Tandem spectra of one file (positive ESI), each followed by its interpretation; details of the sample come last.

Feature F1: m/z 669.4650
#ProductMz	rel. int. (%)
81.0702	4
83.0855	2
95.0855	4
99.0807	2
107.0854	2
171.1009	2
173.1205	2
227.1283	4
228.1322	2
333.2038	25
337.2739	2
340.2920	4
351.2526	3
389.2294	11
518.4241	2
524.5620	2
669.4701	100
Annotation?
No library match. Formula: undetermined. By mass alone: 107.0854 C8H11+, 99.0807 C6H11O+, 95.0855 C7H11+, 83.0855 C6H11+, 81.0702 C6H9+. RT = 1227 s

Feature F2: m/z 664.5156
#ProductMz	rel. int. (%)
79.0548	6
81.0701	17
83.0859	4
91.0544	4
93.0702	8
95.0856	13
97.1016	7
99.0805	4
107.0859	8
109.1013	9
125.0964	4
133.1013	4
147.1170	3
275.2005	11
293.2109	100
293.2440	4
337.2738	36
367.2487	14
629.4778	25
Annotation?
Best ion formula, uncertain: C39H70NO7+. RT = 1227 s.
Peaks: 79.0548 = C6H7+; 81.0701 = C6H9+; 83.0859 = C6H11+; 93.0702 = C7H9+; 95.0856 = C7H11+; 97.1016 = C7H13+; 107.0859 = C8H11+; 109.1013 = C8H13+; 133.1013 = C10H13+; 275.2005 = C18H27O2+; 293.2109 = C18H29O3+; 337.2738 = C21H37O3+; 367.2487 = C21H35O5+; 629.4778 = C39H65O6+ (H2O + NH3 lost)

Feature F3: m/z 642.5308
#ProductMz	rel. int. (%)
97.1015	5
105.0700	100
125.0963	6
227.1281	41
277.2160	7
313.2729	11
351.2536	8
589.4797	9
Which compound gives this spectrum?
Likely formula C37H68O7 ([M+NH4]+, ion C37H72NO7+). This scan alone may not settle the call. RT = 1228 s.
Peaks: 97.1015 = C7H13+; 105.0700 = C8H9+; 125.0963 = C8H13O+; 227.1281 = C12H19O4+; 277.2160 = C18H29O2+; 313.2729 = C19H37O3+; 351.2536 = C21H35O4+

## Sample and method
Organism or sample type: Fusarium culmorum
Instrument: Q-Exactive
Preparation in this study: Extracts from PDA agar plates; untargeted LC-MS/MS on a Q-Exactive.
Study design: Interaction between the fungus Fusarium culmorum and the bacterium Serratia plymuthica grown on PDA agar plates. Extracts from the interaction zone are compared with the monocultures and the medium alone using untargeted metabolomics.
Medium: PDA agar
Treatment: monoculture
Title: Fusarium - Serratia Interaction
